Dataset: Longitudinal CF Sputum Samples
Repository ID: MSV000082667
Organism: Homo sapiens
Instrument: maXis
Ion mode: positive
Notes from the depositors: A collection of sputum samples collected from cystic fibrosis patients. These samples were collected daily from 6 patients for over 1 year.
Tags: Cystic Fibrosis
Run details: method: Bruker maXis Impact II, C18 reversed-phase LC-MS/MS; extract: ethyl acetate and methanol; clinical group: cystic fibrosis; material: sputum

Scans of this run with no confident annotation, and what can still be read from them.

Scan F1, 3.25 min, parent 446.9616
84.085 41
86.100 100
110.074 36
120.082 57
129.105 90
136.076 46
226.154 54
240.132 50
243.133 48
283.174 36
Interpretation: Unassigned.

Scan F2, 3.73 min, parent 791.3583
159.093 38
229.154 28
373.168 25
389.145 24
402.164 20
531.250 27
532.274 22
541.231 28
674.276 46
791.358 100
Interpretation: Fragments with one fitting formula: 159.093 C10H11N2+. Possible markers: 159.093 (tryptophan immonium).

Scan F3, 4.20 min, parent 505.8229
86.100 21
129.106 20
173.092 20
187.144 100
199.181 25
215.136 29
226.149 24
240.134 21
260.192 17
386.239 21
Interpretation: Fragments with one fitting formula: 173.092 C7H13N2O3+.

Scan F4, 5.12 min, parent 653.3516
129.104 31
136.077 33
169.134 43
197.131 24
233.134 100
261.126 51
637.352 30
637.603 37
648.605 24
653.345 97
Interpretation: Fragments with one fitting formula: 136.077 C8H10NO+, 129.104 C6H13N2O+. Possible markers: 136.077 (tyrosine immonium).

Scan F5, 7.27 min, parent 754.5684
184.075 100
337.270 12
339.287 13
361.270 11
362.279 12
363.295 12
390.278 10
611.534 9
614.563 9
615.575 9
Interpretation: Ion formula probably C43H81NO7P+. Likely class: Glycerophospholipids. A better scan would help confirm this.
Assigned peaks: 184.075: C5H15NO4P+ | 363.295: C26H37N+• | 390.278: C20H41NO4P+ | 614.563: C37H77NO3P+ | 615.575: C41H75O3+

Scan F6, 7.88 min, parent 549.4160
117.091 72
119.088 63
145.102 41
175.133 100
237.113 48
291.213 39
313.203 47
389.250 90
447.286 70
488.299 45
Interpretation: Fragments with one fitting formula: 145.102 C11H13+.

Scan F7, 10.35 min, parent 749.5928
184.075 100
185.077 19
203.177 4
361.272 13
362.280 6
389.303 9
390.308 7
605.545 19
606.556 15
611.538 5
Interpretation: Tentatively the lipid SM 39:4;O2 (C44H83N2O6P, [M+H-H2O]+).
Assigned peaks: 184.075: C5H15NO4P+ | 203.177: C10H23N2O2+

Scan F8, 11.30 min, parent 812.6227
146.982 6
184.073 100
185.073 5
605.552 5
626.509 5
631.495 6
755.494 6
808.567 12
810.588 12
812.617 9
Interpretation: Ion formula probably C45H87N3O7P+. This ion alone may not settle the call.
Assigned peaks: 184.073: C7H10N3O3+
